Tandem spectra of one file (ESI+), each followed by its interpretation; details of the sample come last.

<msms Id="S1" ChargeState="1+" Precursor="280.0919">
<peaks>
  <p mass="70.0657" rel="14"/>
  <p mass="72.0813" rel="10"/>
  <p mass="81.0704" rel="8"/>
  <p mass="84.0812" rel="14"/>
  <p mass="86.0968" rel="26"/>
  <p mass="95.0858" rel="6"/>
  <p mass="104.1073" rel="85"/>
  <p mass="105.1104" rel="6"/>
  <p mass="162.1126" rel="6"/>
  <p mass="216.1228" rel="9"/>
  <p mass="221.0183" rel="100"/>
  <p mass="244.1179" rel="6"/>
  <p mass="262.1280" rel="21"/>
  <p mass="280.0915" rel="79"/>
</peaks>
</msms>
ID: Tentatively Glycero-3-phosphocholine, C[N+](C)(C)CCOP(=O)([O-])OCC(O)CO (C8H20NO6P, [M+Na]+). Class: Glycerophospholipids. (p = 0.66). RT = 25 s.
Peak formulas, by exact mass: 280.0915: C8H20NNaO6P+ (precursor); 221.0183: C5H11NaO6P+ (loss of C3H9N); 162.1126: C7H16NO3+ (loss of CH4NaO3P); 104.1073: C5H14NO+ (loss of C3H6NaO5P); 95.0858: C7H11+ (loss of CH9NNaO6P); 86.0968: C5H12N+ (loss of C3H8NaO6P); 84.0812: C5H10N+ (loss of C3H10NaO6P); 81.0704: C6H9+ (loss of C2H11NNaO6P); 72.0813: C4H10N+; 70.0657: C4H8N+
Ranked candidates for C8H20NO6P [M+Na]+: 0.66 Glycero-3-phosphocholine, C[N+](C)(C)CCOP(=O)([O-])OCC(O)CO; 0.08 beta-glycerylphosphocholine, C[N+](C)(C)CCOP(=O)([O-])OC(CO)CO; 0.26 other

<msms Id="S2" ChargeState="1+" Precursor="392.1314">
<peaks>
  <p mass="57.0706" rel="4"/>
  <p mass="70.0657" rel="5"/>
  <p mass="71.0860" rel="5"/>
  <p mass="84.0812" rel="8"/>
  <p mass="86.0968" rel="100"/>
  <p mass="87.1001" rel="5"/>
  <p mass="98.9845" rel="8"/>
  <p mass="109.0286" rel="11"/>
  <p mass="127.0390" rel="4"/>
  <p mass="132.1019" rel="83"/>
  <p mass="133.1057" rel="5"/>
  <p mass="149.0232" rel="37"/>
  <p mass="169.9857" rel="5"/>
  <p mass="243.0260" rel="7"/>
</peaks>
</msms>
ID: Tentative formulas, best first: C14H27KNO9+, score 0.16; C17H23NNaO8+, score 0.16. Small ions: 109.0286 C6H5O2+, 86.0968 C5H12N+, 84.0812 C5H10N+. RT = 25 s

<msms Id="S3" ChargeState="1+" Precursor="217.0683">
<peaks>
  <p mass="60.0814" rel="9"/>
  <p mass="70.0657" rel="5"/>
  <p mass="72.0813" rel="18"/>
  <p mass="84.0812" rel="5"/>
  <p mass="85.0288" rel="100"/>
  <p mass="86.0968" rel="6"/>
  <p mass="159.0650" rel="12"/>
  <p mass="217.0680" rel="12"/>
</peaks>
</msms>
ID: Best ion formula, uncertain: C7H14NaO6+. This scan alone may not settle the call. (p = 0.70). RT = 27 s.
Peak formulas, by exact mass: 217.0680: C7H14NaO6+ (precursor); 159.0650: C7H11O4+ (loss of H3NaO2); 85.0288: C4H5O2+ (loss of C3H9NaO4)
Ranked candidates for C7H14O6 [M+Na]+: 0.08 Methyl beta-galactoside, COC1OC(CO)C(O)C(O)C1O; 0.04 Quebrachitol, COC1C(O)C(O)C(O)C(O)C1O; 0.88 other

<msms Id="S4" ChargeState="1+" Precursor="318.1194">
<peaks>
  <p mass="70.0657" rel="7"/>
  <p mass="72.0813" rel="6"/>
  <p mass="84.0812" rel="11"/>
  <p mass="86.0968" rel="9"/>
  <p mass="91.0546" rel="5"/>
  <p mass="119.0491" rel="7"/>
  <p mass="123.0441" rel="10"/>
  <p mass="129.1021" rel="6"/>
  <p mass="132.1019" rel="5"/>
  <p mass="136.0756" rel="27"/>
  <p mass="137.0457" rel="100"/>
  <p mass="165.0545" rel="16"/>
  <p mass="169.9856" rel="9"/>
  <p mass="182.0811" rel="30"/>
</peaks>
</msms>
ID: Small ions: 91.0546 C7H7+, 86.0968 C5H12N+, 84.0812 C5H10N+, 72.0813 C4H10N+, 70.0657 C4H8N+. RT = 23 s

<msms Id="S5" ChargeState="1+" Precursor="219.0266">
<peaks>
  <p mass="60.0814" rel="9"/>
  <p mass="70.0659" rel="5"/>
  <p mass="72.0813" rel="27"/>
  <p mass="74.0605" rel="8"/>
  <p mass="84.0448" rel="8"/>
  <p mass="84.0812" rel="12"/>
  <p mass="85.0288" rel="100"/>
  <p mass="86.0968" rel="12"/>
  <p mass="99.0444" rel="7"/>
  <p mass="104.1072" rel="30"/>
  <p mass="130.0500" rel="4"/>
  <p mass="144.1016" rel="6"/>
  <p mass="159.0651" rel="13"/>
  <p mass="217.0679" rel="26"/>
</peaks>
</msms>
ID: Small ions: 99.0444 C5H7O2+, 85.0288 C4H5O2+, 84.0448 C4H6NO+, 74.0605 C3H8NO+, 70.0659 C4H8N+. RT = 25 s

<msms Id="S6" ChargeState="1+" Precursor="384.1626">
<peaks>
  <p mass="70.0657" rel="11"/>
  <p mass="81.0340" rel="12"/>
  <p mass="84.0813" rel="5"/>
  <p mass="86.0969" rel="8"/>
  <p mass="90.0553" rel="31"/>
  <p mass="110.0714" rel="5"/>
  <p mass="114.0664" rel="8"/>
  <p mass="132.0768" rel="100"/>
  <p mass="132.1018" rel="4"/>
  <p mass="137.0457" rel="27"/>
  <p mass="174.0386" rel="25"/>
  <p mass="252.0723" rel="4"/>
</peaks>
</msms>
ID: Small ions: 114.0664 C4H8N3O+, 110.0714 C5H8N3+, 90.0553 C3H8NO2+, 86.0969 C5H12N+, 81.0340 C5H5O+, 70.0657 C4H8N+. RT = 27 s

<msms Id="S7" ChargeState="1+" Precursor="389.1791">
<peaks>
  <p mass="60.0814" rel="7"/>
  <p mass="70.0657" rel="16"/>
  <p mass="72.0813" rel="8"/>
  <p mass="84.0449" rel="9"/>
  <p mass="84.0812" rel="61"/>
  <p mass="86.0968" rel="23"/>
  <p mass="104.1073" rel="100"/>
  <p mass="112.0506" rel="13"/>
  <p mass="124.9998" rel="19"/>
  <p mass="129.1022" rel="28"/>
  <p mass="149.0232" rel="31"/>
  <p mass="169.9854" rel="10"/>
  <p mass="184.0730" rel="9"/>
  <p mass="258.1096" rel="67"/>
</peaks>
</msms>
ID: Small ions: 112.0506 C4H6N3O+, 104.1073 C5H14NO+, 86.0968 C5H12N+, 84.0812 C5H10N+, 84.0449 C4H6NO+, 72.0813 C4H10N+, 70.0657 C4H8N+, 60.0814 C3H10N+. RT = 22 s

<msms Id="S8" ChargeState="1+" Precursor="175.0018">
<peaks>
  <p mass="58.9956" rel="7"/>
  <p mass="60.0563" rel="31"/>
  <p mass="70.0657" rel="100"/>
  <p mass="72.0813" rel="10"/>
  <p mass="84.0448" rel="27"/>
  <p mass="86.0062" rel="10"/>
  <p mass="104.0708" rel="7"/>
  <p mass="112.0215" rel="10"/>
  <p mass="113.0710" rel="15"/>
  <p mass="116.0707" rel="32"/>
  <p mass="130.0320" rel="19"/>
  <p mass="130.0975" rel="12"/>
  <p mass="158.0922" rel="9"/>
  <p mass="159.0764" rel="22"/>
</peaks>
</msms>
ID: No annotation. RT = 25 s

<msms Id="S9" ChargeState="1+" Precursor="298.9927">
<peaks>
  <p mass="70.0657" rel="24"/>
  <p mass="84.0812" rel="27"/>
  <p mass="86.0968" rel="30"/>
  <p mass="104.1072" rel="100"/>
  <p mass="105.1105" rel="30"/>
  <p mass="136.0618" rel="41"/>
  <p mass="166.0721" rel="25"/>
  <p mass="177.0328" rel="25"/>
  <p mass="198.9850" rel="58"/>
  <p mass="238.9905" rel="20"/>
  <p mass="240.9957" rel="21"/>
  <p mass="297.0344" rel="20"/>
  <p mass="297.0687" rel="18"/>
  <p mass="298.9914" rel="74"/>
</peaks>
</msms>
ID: Small ions: 86.0968 C5H12N+, 84.0812 C5H10N+, 70.0657 C4H8N+. RT = 23 s

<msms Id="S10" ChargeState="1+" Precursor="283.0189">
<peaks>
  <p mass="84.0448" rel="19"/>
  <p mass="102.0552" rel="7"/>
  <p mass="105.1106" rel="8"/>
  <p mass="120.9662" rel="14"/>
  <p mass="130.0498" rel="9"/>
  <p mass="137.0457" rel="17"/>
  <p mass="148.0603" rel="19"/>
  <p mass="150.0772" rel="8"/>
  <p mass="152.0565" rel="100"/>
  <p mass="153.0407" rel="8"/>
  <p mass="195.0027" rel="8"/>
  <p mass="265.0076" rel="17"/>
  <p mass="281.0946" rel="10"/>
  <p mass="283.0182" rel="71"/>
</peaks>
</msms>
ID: Ion C6H13NaO9P+, likely [M+Na]+ of C6H13O9P; structure open. Much of the strong signal is not assigned to this ion. RT = 22 s

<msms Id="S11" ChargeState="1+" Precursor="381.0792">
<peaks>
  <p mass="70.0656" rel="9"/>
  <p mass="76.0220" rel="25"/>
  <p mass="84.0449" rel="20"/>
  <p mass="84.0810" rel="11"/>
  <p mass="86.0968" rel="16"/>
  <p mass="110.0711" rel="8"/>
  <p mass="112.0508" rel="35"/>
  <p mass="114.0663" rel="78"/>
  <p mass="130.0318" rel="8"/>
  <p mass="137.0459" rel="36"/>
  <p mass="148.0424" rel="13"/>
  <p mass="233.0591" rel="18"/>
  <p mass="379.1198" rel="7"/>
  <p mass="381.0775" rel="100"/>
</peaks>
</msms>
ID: Tentative formulas, best first: C14H17N6O3S2+, score 0.15. Small ions: 114.0663 C4H8N3O+, 112.0508 C4H6N3O+, 110.0711 C5H8N3+, 86.0968 C5H12N+, 84.0810 C5H10N+, 84.0449 C4H6NO+, 70.0656 C4H8N+. RT = 27 s

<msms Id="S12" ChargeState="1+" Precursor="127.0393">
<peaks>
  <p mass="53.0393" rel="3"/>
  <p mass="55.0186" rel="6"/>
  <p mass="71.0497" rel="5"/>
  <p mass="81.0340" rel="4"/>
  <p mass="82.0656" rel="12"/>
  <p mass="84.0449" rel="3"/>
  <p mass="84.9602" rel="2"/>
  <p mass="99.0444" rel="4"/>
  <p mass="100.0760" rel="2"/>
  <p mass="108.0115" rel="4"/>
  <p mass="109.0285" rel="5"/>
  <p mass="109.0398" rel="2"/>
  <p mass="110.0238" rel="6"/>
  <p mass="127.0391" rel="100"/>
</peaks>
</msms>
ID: Best ion formula, uncertain: C6H7O3+. RT = 28 s

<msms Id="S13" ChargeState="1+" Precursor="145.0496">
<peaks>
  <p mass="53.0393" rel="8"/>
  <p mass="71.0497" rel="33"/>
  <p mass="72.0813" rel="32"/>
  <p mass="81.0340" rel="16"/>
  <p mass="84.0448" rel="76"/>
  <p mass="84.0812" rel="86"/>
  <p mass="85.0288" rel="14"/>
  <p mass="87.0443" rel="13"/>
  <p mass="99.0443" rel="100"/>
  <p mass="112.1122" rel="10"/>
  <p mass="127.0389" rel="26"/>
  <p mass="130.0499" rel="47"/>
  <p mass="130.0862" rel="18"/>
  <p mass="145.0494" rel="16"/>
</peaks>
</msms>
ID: Mass differences fit H2O to 127.0389, CH2O2 to 99.0443, CH2O2 + H2O to 81.0340, C2H2O3 to 71.0497. Small ions: 99.0443 C5H7O2+, 87.0443 C4H7O2+, 85.0288 C4H5O2+, 84.0448 C4H6NO+, 81.0340 C5H5O+, 71.0497 C4H7O+, 53.0393 C4H5+. RT = 23 s

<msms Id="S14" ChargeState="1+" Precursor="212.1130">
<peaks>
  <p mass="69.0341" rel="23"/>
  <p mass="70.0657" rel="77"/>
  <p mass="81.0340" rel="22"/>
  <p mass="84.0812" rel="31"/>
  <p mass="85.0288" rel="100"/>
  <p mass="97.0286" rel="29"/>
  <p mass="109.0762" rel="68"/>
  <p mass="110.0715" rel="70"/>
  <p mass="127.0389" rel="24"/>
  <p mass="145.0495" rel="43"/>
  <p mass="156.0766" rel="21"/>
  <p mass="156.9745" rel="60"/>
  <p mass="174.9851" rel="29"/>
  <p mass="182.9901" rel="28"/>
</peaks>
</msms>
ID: Tentative formulas, best first: C8H14N5O2+, score 0.09. Small ions: 156.0766 C6H10N3O2+, 110.0715 C5H8N3+, 109.0762 C6H9N2+. RT = 23 s

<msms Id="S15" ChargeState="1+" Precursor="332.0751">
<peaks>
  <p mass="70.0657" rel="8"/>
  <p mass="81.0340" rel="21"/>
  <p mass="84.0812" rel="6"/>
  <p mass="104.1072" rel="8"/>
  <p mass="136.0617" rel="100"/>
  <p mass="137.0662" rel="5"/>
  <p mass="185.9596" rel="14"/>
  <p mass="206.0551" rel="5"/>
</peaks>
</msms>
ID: [M+H]+ of C10H14N5O6P, probably Deoxyadenosine monophosphate, Nc1ncnc2c1ncn2C1CC(O)C(COP(=O)(O)O)O1. (p = 0.85). RT = 23 s.
Peak formulas, by exact mass: 84.0812: C5H10N+; 81.0340: C5H5O+; 70.0657: C4H8N+
Ranked candidates for C10H14N5O6P [M+H]+: 0.85 Deoxyadenosine monophosphate, Nc1ncnc2c1ncn2C1CC(O)C(COP(=O)(O)O)O1; 0.15 other

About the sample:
Organism: Mus musculus
Instrument: Q Exactive Plus
Strain: C3H/HeJ
Treatment: infected, vehicle (water)
Time: 17 days after infection
Method: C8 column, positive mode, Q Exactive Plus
Material: oesophagus
Health: acute Chagas disease
Study: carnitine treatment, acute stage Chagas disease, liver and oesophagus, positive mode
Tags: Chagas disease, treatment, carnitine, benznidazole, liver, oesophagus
